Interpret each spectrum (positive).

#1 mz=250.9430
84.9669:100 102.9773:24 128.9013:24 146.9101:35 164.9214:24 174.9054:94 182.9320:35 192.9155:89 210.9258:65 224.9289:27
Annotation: Reads as inorganic or metal-containing ion. Eluted at 12.4 min.

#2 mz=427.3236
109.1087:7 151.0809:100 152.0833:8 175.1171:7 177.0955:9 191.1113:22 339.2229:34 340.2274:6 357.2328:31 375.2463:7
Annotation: Tentative composition C28H43O3+. Much of the strong signal is not assigned to this ion. Eluted at 7.3 min.

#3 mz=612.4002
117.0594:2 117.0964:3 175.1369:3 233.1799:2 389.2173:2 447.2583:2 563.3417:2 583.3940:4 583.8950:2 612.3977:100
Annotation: No confident match or formula. Eluted at 7.9 min.

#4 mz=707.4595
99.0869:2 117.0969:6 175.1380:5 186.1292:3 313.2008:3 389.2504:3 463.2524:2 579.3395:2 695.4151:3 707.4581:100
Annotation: Tentative composition C34H68NaO13+. This scan alone may not settle the call. Eluted at 8.0 min.

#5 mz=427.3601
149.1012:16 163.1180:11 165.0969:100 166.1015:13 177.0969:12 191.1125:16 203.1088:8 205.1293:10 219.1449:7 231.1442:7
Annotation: Tentative composition C29H47O2+. This scan alone may not settle the call. Much of the strong signal is not assigned to this ion. Eluted at 8.2 min.

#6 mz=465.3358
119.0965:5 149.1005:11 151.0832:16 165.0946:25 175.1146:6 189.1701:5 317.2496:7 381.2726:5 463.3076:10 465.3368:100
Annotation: Tentative composition C29H46NaO3+. This ion alone may not settle the call. Eluted at 7.3 min.

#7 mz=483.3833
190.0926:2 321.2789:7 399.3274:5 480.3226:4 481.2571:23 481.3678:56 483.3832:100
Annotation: Tentative composition C30H52NaO3+. This scan alone may not settle the call. Eluted at 8.0 min.

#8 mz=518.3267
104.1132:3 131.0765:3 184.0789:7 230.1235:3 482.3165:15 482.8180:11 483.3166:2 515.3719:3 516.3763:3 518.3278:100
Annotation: Tentative composition C26H49NO7P+. This scan alone may not settle the call. Eluted at 7.1 min.

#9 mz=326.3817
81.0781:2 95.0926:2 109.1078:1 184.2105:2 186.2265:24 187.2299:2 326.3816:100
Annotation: Tentative composition C22H48N+. This scan alone may not settle the call. Eluted at 7.3 min.

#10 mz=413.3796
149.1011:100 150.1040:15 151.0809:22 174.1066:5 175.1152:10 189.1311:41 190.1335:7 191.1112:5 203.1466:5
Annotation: Tentative composition C29H49O+. This scan alone may not settle the call. Much of the strong signal is not assigned to this ion. Eluted at 8.0 min.

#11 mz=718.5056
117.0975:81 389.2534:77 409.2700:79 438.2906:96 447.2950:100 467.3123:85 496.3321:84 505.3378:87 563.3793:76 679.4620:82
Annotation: Candidate ion formulas, none certain: C38H73NO9P+, score 0.14. Eluted at 11.7 min.

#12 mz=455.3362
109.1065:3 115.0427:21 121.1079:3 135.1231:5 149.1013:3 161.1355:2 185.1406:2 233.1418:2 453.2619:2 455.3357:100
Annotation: Tentative composition C24H48NaO6+. This scan alone may not settle the call. Eluted at 7.3 min.

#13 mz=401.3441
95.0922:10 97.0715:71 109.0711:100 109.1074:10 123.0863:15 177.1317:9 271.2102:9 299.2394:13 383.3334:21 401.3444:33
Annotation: Ion C27H45O2+, likely [M+H]+ of C27H44O2; structure open. Much of the strong signal is not assigned to this ion. Eluted at 8.1 min.

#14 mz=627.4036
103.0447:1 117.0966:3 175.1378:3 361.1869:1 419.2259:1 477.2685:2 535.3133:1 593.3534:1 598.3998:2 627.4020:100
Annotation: No annotation. Eluted at 7.7 min.

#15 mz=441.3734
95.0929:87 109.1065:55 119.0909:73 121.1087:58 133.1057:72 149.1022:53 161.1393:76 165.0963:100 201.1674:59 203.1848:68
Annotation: The ion is C30H49O2+. Much of the strong signal is not assigned to this ion. Eluted at 7.6 min.

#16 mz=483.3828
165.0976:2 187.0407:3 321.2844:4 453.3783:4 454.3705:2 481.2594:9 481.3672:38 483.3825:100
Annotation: Tentative composition C30H52NaO3+. This scan alone may not settle the call. Eluted at 8.1 min.

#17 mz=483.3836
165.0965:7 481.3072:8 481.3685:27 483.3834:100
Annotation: Tentative composition C30H52NaO3+. Eluted at 8.2 min.

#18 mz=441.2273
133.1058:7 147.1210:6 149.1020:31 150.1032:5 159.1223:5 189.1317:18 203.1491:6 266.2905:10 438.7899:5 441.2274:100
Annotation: The ion is C24H34NaO6+. This scan alone may not settle the call. Eluted at 6.9 min.

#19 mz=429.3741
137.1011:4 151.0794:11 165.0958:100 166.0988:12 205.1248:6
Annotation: Tentative composition C29H49O2+. This scan alone may not settle the call. Much of the strong signal is not assigned to this ion. Eluted at 7.4 min.

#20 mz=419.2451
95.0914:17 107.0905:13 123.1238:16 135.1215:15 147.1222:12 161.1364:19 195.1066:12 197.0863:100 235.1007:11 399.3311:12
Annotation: Tentative composition C24H35O6+. Much of the strong signal is not assigned to this ion. Eluted at 7.0 min.

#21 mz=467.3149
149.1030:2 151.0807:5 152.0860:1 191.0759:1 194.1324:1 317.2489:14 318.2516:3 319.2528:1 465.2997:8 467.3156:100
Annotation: Tentative composition C28H44NaO4+. This scan alone may not settle the call. Eluted at 7.2 min.

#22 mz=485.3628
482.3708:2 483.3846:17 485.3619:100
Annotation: The ion is C29H50NaO4+. This ion alone may not settle the call. Eluted at 8.2 min.

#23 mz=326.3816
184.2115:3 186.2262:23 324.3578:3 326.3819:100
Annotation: Tentatively Didecyl-dimethylammonium, CCCCCCCCCC[N+](C)(C)CCCCCCCCCC or a related isomer (C22H48N, [M]+). Eluted at 7.6 min.

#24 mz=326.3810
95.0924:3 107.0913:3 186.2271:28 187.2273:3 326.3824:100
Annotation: Tentatively Didecyl-dimethylammonium, CCCCCCCCCC[N+](C)(C)CCCCCCCCCC or a related isomer (C22H48N, [M]+). Eluted at 7.6 min.

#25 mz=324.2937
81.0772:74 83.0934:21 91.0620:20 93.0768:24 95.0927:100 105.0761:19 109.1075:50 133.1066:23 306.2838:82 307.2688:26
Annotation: Tentative composition C20H38NO2+. This scan alone may not settle the call. Eluted at 7.2 min.

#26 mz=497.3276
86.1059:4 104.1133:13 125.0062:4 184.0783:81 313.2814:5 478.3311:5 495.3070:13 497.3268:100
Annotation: Tentative composition C29H46NaO5+. This scan alone may not settle the call. Eluted at 7.0 min.

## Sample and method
Species: Mus musculus
Acquired on: impact
Material: feces
Time: day 7 post-infection
Latitude and longitude as deposited: 32.84 N, 117.26 W
Method: LC-MS C18 positive ESI, maXis Impact
Health: healthy
Infection phase: post
Extract: 50% methanol
Treatment: uninfected control
